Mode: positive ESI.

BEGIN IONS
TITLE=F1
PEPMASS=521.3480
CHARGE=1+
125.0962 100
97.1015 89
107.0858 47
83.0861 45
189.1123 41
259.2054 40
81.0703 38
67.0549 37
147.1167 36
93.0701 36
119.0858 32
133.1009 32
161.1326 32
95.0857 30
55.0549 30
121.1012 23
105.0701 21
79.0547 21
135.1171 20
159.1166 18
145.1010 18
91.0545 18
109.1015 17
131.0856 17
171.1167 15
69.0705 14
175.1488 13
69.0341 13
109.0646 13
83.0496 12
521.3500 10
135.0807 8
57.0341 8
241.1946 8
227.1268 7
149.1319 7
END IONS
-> Small ions: 171.1167 C13H15+, 161.1326 C12H17+, 135.0807 C9H11O+, 131.0856 C10H11+, 125.0962 C8H13O+, 119.0858 C9H11+, 109.1015 C8H13+, 109.0646 C7H9O+, 107.0858 C8H11+, 105.0701 C8H9+, 97.1015 C7H13+, 95.0857 C7H11+, 93.0701 C7H9+, 91.0545 C7H7+, 83.0861 C6H11+, 83.0496 C5H7O+, 81.0703 C6H9+, 79.0547 C6H7+, 69.0705 C5H9+, 69.0341 C4H5O+, 57.0341 C3H5O+. Often a marker: 91.0545 (benzyl or tropylium); isomers are possible. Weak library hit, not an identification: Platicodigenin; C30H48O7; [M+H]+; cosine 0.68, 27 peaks. RT = 305 s

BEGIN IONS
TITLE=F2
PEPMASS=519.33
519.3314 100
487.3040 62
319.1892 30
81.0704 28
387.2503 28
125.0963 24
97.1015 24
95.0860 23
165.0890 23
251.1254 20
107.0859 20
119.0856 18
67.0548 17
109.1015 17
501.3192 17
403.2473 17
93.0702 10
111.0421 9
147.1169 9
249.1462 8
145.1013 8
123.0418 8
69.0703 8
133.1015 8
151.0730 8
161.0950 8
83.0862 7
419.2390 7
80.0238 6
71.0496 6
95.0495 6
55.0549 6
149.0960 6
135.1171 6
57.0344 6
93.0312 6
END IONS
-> Small ions: 149.0960 C10H13O+, 125.0963 C8H13O+, 119.0856 C9H11+, 109.1015 C8H13+, 107.0859 C8H11+, 97.1015 C7H13+, 95.0860 C7H11+, 95.0495 C6H7O+, 93.0702 C7H9+, 81.0704 C6H9+, 71.0496 C4H7O+, 69.0703 C5H9+, 67.0548 C5H7+. RT = 305 s

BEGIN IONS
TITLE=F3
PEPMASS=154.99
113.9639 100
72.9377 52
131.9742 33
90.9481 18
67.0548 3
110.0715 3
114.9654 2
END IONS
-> Likely inorganic or metal-containing ion. Confidence 0.80. RT = 304 s

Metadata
Source: Euphorbiaceae
MS platform: Q-Exactive Plus
Preparation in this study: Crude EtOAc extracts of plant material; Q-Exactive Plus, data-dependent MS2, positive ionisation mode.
Study design: A collection of crude ethyl acetate extracts from New Caledonian Euphorbiaceae plant species, profiled by untargeted LC-MS/MS for natural product discovery and molecular networking. Each run is a different plant sample, so there is no designed comparison between conditions.
Material: plant crude extract
Method: Q-Exactive Plus, ddMS2, positive mode
Extract: ethyl acetate
Setting: New Caledonia
Study: New Caledonian Euphorbiaceae part1
Accession: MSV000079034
